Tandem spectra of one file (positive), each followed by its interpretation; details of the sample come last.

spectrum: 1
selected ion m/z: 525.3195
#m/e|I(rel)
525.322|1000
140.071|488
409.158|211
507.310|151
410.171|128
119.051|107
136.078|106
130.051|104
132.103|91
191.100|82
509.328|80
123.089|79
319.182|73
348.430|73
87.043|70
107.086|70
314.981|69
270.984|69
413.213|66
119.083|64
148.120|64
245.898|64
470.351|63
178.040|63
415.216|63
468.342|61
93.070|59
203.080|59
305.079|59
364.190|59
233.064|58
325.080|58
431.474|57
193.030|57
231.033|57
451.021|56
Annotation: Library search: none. No confident formula. Precursor loses H2O to 507.310. Low-mass fragments fit 140.071 C7H10NO2+, 93.070 C7H9+. RT 5.5 min.

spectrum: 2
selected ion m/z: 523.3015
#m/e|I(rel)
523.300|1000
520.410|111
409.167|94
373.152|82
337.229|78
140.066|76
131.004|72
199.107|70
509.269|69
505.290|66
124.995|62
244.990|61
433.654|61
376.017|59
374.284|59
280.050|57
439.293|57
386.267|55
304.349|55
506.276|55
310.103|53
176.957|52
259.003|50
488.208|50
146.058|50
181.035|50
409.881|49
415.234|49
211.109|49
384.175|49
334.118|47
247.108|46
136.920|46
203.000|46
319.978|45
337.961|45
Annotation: Ion formula probably C30H44NaO6+. This scan alone may not settle the call. RT 5.7 min.

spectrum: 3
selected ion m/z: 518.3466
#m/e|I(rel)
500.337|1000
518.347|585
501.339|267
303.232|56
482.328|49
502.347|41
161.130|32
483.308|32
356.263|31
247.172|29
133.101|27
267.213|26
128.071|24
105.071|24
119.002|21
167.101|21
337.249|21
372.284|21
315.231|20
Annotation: Fragments: 500.337 C30H46NO5+, 303.232 C20H31O2+. Ion formula probably C30H48NO6+. Estimated probability 0.51. RT 5.7 min.

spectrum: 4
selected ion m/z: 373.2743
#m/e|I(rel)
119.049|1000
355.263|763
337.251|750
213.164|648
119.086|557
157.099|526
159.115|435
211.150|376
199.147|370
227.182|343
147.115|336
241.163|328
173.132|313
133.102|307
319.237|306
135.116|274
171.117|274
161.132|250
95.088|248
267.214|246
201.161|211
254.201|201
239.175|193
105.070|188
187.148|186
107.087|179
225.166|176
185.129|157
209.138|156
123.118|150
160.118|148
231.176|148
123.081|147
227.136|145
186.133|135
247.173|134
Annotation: Fragments: 355.263 C24H35O2+, 337.251 C24H33O+, 119.049 C8H7O+. The ion is C24H37O3+. Possibly formed in the source. RT 6.0 min.

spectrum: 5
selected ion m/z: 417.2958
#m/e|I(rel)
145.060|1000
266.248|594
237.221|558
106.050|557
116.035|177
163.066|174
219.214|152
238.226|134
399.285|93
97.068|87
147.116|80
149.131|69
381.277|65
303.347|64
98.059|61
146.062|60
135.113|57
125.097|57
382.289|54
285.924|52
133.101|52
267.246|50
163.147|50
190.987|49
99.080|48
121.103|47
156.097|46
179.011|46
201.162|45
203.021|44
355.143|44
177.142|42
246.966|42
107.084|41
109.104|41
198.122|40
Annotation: Likely formula C21H40N2O6 ([M+H]+, ion C21H41N2O6+). This scan alone may not settle the call. Estimated probability 0.81. RT 6.2 min.
Possible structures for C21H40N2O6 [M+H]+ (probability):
CCCCCCCCCCCCCC(O)CC(=O)NCC(=O)NC(CO)C(=O)O (in silico): 0.12
CC(C)CCCCCCCCCCC(O)CC(=O)NCC(=O)NC(CO)C(=O)O (in silico): 0.05
none of these: 0.83

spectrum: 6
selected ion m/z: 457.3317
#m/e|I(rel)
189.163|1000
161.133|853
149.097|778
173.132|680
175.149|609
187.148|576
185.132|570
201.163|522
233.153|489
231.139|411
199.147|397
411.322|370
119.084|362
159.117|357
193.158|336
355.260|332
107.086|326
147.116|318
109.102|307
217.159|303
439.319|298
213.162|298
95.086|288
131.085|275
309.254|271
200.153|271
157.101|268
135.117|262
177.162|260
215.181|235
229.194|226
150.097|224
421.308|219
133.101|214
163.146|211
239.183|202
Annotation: Likely formula C29H44O4 ([M+H]+, ion C29H45O4+). Estimated probability 0.84. RT 6.4 min.
Possible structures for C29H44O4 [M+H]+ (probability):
30-Norhederagenin, C=C1CCC2(C(=O)O)CCC3(C)C(=CCC4C5(C)CCC(O)C(C)(CO)C5CCC43C)C2C1: 0.11
CC(C)=CCCC1=C2C(CC3(C)C2CC(O)C2C4(C)CCC(O)C(C)C4CCC23C)OC1=O: 0.04
none of these: 0.85

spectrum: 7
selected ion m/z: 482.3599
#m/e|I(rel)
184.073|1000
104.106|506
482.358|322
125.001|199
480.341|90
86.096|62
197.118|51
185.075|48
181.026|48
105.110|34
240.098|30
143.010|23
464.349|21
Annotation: Probably LPC O-16:0, C24H52NO6P, as [M+H]+. Estimated probability 0.74. RT 6.7 min.

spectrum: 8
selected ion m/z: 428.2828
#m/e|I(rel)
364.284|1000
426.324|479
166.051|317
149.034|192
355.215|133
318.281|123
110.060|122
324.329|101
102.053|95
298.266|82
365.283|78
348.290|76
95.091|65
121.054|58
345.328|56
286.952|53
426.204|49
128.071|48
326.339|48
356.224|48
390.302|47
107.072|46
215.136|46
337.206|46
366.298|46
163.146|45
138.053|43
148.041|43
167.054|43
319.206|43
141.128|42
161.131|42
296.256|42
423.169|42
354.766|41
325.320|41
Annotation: Fragments: 364.284 C22H38NO3+, 110.060 C6H8NO+. Ion formula probably C23H42NO4S+. RT 6.8 min.

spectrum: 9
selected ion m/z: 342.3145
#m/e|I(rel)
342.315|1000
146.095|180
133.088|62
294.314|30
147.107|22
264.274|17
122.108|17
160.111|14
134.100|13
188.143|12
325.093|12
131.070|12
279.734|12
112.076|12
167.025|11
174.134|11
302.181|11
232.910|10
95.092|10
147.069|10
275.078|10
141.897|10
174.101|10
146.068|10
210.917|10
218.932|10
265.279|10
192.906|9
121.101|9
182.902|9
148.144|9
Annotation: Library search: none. Formula candidates: C24H40N+, score 0.58. Under C24H40N+: fragments: 188.143 C13H18N+, 160.111 C11H14N+, 146.095 C10H12N+, 121.101 C9H13+. RT 7.0 min.

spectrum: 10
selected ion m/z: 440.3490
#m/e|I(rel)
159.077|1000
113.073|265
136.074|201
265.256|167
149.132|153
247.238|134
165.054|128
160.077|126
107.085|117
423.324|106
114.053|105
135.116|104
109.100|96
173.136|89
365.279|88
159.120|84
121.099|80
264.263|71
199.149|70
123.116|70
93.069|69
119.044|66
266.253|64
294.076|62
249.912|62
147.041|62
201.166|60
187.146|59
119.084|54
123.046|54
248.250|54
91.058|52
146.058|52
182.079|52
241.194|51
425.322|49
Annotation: Likely formula C24H45N3O4 ([M+H]+, ion C24H46N3O4+). Likely class: Carboxylic acids and derivatives. This scan alone may not settle the call. Estimated probability 0.78. RT 7.0 min.

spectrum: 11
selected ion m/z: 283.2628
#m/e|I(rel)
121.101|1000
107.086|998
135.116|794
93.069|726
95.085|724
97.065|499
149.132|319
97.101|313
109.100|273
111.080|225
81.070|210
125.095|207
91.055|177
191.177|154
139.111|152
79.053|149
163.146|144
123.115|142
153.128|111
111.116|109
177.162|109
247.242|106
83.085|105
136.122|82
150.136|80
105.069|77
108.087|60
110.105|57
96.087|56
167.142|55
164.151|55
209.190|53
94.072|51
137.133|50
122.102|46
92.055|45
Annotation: Likely formula C18H34O2 ([M+H]+, ion C18H35O2+). Estimated probability 0.87. RT 7.1 min.

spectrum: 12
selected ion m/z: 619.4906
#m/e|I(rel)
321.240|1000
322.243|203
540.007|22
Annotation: Ion formula probably C36H68NaO6+. Estimated probability 0.82. RT 7.2 min.

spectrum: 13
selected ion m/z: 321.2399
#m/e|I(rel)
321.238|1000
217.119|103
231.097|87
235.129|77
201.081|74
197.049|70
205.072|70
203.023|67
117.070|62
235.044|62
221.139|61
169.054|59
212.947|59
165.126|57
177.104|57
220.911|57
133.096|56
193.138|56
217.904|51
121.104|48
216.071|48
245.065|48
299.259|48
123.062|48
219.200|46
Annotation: The ion is C18H34NaO3+. Another ion of the same compound would help confirm this. RT 7.3 min.

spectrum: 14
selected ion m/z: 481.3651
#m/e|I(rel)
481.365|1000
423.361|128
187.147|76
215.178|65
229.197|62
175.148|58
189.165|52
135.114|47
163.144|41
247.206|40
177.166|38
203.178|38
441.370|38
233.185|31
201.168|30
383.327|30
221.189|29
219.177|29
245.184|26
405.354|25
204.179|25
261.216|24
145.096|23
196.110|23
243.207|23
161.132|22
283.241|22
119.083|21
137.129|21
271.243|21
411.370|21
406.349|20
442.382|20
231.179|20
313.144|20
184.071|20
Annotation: The ion is C30H50NaO3+. This scan alone may not settle the call. RT 7.3 min.

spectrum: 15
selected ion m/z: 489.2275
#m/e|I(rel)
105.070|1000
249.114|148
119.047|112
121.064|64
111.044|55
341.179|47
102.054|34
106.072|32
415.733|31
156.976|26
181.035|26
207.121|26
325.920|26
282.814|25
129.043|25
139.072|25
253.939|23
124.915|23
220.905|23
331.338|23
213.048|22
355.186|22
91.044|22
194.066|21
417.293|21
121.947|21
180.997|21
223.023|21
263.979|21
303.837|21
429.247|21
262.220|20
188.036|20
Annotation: Ion formula probably C30H33O6+. Another ion of the same compound would help confirm this. Estimated probability 0.72. RT 7.5 min.

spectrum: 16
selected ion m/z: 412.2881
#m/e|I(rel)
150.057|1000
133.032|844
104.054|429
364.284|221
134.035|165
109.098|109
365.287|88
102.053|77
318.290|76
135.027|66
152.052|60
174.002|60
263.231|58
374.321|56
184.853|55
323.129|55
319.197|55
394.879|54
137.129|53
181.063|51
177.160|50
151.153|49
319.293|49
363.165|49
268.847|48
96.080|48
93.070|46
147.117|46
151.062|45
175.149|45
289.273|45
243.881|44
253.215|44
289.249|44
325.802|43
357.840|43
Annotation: Probably FA 18:2 amide of methionine, C23H41NO3S, as [M+H]+. This scan alone may not settle the call. Estimated probability 0.71. RT 7.7 min.

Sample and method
Organism or sample type: Mus musculus
Instrument: impact
Run details: method: C18 RP-UHPLC, Bruker Maxis Impact, positive ESI; material: caecum tissue; extract: methanol-water (1:1); health: healthy
Data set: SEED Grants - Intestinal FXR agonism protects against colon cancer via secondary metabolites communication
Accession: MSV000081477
